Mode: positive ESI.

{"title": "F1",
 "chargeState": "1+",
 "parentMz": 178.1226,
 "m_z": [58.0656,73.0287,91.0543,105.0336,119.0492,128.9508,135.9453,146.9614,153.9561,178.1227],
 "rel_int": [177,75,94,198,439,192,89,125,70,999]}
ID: Tentatively trimethyl(phenacyl)azanium, C[N+](C)(C)CC(=O)c1ccccc1 or a related isomer (C11H16NO, [M]+). Observed at 0.4 min.
Structure candidates for C11H16NO [M]+, most likely first: 0.26 trimethyl(phenacyl)azanium, C[N+](C)(C)CC(=O)c1ccccc1 | 0.74 other
Assigned peaks: 58.0656 C3H8N+ | 91.0543 C7H7+ (C4H9NO lost) | 105.0336 C7H5O+ (C4H11N lost) | 119.0492 C8H7O+ (C3H9N lost) | 178.1227 C11H16NO+ (precursor)

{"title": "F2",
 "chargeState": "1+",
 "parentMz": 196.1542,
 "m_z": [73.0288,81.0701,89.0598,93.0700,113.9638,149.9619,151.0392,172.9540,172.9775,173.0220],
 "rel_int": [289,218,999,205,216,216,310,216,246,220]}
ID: Likely formula C8H18O4 ([M+NH4]+, ion C8H22NO4+). Observed at 0.4 min.

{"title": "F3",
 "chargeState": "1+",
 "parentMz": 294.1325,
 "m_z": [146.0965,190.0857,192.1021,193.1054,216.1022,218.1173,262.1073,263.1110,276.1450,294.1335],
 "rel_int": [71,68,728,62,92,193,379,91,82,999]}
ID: Precursor loses CH4O to 262.1073. Low-mass fragments fit 146.0965 C10H12N+. Candidate ion formulas, none certain: C15H20NO5+ (79% of fragment height). Observed at 0.4 min.

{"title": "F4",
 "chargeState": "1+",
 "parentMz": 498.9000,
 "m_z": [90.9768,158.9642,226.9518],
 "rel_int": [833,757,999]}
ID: Probably not a sample metabolite as such: salt cluster ion, C7H3O10F6Na6+. Observed at 0.3 min.

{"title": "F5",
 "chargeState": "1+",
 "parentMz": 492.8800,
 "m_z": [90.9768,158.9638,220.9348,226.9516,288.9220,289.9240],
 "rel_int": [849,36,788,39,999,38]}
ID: Reads as inorganic or metal-containing ion. Observed at 0.3 min.

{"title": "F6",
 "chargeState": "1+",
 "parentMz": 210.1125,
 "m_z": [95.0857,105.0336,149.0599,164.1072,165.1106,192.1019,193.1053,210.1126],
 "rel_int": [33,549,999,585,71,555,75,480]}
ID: Tentatively N,N-bis(2-hydroxyethyl)benzamide, O=C(c1ccccc1)N(CCO)CCO (C11H15NO3, [M+H]+). Observed at 0.4 min.
Structure candidates for C11H15NO3 [M+H]+, most likely first: 0.52 N,N-bis(2-hydroxyethyl)benzamide, O=C(c1ccccc1)N(CCO)CCO | 0.04 NCCOC(=O)CCc1ccccc1O | 0.44 other
Assigned peaks: 105.0336 C7H5O+ | 149.0599 C9H9O2+ (C2H7NO lost) | 164.1072 C10H14NO+ (CH2O2 lost) | 192.1019 C11H14NO2+ (H2O lost) | 210.1126 C11H16NO3+ (precursor)

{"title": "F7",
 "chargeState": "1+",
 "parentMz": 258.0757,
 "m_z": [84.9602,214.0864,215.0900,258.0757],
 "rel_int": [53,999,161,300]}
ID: Ion formula probably C14H12NO4+. Observed at 0.4 min.
Assigned peaks: 214.0864 C13H12NO2+ (CO2 lost) | 258.0757 C14H12NO4+ (precursor)

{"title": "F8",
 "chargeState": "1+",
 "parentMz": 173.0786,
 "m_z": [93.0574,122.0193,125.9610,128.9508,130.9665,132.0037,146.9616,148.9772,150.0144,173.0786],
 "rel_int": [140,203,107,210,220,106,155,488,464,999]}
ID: Ion formula probably C6H14NaO4+. This scan alone may not settle the call. Some main peaks are unassigned, so the spectrum may be mixed. Observed at 0.5 min.

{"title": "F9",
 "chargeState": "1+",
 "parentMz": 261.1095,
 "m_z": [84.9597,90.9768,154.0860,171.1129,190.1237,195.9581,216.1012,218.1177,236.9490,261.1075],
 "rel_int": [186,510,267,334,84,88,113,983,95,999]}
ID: Ion formula probably C13H18NaO4+. This ion alone may not settle the call. Observed at 0.3 min.

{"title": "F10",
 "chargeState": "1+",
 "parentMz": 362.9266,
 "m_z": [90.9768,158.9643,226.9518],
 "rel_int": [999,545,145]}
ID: Probably not a sample metabolite as such: salt cluster ion, C5H5O10Na6+. Observed at 0.3 min.

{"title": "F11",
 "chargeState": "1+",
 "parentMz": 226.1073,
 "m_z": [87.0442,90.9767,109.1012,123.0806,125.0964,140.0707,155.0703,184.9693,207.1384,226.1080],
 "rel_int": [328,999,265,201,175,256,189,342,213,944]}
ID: Ion formula probably C11H16NO4+. This scan alone may not settle the call. Observed at 0.3 min.

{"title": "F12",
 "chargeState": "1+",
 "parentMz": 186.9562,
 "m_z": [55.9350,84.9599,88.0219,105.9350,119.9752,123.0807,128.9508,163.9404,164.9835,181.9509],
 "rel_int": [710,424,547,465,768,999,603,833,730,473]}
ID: Reads as inorganic or metal-containing ion. Observed at 0.4 min.

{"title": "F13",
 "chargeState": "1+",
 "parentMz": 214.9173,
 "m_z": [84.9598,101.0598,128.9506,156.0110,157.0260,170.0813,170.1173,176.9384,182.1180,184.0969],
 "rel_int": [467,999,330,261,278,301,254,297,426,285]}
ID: Reads as inorganic or metal-containing ion. This scan alone may not settle the call. Observed at 0.4 min.

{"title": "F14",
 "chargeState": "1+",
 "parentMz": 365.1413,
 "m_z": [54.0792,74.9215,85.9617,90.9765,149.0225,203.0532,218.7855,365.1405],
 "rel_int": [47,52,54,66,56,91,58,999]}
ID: Ion formula probably C13H26NaO10+. This ion alone may not settle the call. Observed at 0.3 min.

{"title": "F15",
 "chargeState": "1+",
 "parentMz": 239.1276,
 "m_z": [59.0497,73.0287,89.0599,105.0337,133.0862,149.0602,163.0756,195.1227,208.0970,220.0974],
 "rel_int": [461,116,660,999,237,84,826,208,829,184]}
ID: Likely formula C13H18O4 ([M+H]+, ion C13H19O4+). This scan alone may not settle the call. Observed at 0.4 min.
Assigned peaks: 59.0497 C3H7O+ | 73.0287 C3H5O2+ | 89.0599 C4H9O2+ | 105.0337 C7H5O+ | 133.0862 C6H13O3+ | 149.0602 C9H9O2+ (C4H10O2 lost) | 163.0756 C10H11O2+ (C3H8O2 lost)

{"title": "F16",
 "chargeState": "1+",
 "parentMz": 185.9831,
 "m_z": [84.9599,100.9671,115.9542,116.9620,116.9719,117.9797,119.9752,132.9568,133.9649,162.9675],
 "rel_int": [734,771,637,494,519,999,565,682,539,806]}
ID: Reads as inorganic or metal-containing ion. Observed at 0.3 min.

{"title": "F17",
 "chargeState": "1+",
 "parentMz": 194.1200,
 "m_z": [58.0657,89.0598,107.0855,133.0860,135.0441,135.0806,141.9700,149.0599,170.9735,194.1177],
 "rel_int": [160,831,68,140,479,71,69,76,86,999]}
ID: Likely formula C11H15NO2 ([M+H]+, ion C11H16NO2+). Observed at 0.2 min.
Assigned peaks: 58.0657 C3H8N+ | 107.0855 C8H11+ (C3H5NO2 lost) | 135.0441 C8H7O2+ (C3H9N lost) | 135.0806 C9H11O+ (C2H5NO lost) | 149.0599 C9H9O2+ (C2H7N lost) | 194.1177 C11H16NO2+ (precursor)

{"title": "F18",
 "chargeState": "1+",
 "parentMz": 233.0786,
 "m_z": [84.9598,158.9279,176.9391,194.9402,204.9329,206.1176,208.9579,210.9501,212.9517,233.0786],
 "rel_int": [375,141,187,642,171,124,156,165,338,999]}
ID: Reads as inorganic or metal-containing ion. This scan alone may not settle the call. Observed at 0.4 min.

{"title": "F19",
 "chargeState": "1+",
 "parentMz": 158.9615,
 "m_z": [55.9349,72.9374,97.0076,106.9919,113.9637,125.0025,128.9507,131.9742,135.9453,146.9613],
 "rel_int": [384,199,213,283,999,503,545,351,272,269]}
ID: Reads as inorganic or metal-containing ion. Observed at 0.4 min.

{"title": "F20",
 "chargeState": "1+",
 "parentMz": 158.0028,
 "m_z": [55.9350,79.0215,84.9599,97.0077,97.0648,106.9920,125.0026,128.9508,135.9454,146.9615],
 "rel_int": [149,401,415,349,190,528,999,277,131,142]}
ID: No annotation. Observed at 0.3 min.

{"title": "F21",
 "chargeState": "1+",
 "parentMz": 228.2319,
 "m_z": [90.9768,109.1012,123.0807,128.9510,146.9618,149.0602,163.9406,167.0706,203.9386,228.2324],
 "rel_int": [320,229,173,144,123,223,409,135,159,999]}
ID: Ion formula probably C14H30NO+. Some main peaks are unassigned, so the spectrum may be mixed. Observed at 0.2 min.

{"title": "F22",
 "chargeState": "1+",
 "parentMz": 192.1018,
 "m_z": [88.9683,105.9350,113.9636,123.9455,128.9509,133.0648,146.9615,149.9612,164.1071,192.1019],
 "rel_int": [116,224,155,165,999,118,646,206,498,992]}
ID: Composition C11H14NO2+; not identified further. This ion alone may not settle the call. Some main peaks are unassigned, so the spectrum may be mixed. Observed at 0.3 min.

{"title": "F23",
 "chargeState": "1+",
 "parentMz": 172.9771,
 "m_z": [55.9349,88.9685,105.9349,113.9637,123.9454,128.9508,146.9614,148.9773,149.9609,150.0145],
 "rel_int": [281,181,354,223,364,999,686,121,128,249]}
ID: Reads as inorganic or metal-containing ion. Observed at 0.3 min.

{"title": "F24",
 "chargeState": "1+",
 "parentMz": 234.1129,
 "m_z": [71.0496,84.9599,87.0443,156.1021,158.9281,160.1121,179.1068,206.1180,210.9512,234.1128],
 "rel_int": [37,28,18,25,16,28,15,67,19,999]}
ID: Ion formula probably C13H16NO3+. Observed at 0.4 min.
Assigned peaks: 71.0496 C4H7O+ | 87.0443 C4H7O2+ | 160.1121 C11H14N+ (C2H2O3 lost) | 179.1068 C11H15O2+ (C2HNO lost) | 206.1180 C12H16NO2+ (CO lost) | 234.1128 C13H16NO3+ (precursor)

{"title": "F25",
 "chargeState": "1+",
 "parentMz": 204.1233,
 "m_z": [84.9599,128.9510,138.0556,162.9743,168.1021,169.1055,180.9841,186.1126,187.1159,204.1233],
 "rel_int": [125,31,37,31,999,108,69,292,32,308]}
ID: Ion formula probably C9H18NO4+. Possibly formed in the source. Observed at 0.3 min.
Assigned peaks: 168.1021 C9H14NO2+ (2 H2O lost) | 186.1126 C9H16NO3+ (H2O lost) | 204.1233 C9H18NO4+ (precursor)

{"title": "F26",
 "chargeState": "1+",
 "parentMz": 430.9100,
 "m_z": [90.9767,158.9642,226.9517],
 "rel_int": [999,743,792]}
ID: Reads as inorganic or metal-containing ion. Observed at 0.3 min.

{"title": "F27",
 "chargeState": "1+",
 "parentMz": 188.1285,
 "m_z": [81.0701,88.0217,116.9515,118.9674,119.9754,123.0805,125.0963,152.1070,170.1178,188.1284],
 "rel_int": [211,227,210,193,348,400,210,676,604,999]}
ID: Likely formula C9H17NO3 ([M+H]+, ion C9H18NO3+). Observed at 0.3 min.

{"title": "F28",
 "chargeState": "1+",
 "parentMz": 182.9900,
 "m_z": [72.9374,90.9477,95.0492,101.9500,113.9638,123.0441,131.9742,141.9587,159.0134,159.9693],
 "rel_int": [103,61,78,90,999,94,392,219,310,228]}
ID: Reads as inorganic or metal-containing ion. Observed at 0.3 min.

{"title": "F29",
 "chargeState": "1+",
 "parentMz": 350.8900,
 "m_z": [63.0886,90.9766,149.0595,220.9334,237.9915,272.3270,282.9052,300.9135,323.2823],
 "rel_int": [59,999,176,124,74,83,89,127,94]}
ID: Reads as inorganic or metal-containing ion. This scan alone may not settle the call. Observed at 0.2 min.

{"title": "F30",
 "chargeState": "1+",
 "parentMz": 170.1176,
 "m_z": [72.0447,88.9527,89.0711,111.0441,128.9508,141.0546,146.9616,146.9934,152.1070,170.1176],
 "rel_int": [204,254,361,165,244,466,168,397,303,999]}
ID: Ion formula probably C9H16NO2+. Observed at 0.3 min.

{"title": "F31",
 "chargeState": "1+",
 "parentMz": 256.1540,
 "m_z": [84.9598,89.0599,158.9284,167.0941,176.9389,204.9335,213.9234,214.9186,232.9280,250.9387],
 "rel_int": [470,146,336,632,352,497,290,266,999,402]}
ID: Ion formula probably C13H22NO4+. This ion alone may not settle the call. Some main peaks are unassigned, so the spectrum may be mixed. Observed at 0.4 min.

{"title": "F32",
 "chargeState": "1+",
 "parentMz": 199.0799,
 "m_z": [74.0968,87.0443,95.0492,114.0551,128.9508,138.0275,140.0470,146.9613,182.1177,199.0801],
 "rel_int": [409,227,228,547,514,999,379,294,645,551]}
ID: Ion formula probably C5H12N4NaO3+. Observed at 0.4 min.

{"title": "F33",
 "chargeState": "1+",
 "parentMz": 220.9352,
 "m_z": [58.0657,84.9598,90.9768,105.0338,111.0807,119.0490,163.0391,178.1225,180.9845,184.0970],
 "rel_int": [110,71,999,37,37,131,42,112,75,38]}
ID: Reads as inorganic or metal-containing ion. This scan alone may not settle the call. Observed at 0.3 min.

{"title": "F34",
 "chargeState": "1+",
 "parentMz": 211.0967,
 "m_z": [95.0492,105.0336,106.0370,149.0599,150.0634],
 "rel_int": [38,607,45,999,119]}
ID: Tentatively 2-(2-Hydroxyethoxy)ethyl benzoate, O=C(OCCOCCO)c1ccccc1 or a related isomer (C11H14O4, [M+H]+). Observed at 0.2 min.
Structure candidates for C11H14O4 [M+H]+, most likely first: 0.44 2-(2-Hydroxyethoxy)ethyl benzoate, O=C(OCCOCCO)c1ccccc1 | 0.56 other
Assigned peaks: 105.0336 C7H5O+ | 149.0599 C9H9O2+ (C2H6O2 lost)

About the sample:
Sample origin: Homo sapiens
Instrument: Q Exactive
Run details: run type: standard; method: C18 reverse phase, positive ESI, Q Exactive; extract: ethanol-water (9:1)
